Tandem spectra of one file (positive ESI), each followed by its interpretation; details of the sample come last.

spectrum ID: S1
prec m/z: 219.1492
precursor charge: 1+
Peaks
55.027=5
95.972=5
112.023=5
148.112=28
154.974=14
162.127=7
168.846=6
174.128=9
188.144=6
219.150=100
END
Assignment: Ion formula probably C13H19N2O+. Confidence 0.89. Retention time: 6.9 min.
Fragment ions: 148.112: C10H14N+ (C3H5NO lost); 162.127: C11H16N+ (C2H3NO lost); 174.128: C12H16N+ (CH3NO lost); 219.150: C13H19N2O+ precursor

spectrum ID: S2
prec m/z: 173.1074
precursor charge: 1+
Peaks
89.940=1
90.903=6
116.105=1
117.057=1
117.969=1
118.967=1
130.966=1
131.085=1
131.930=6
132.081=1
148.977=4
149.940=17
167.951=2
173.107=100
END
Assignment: Reads as inorganic or metal-containing ion. Confidence 0.80. Retention time: 7.0 min.

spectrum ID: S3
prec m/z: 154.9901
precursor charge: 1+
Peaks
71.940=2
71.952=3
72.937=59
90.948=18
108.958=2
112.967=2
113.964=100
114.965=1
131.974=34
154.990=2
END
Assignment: Reads as inorganic or metal-containing ion. Confidence 0.80. Retention time: 7.0 min.

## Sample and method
Organism or sample type: Rattus norvegicus
MS platform: Q Exactive
Setting: site NY
Method: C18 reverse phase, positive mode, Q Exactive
Material: cecum
Extract: 50% MeOH
Study: CMI - SEED - Cecum Metabolomics
MassIVE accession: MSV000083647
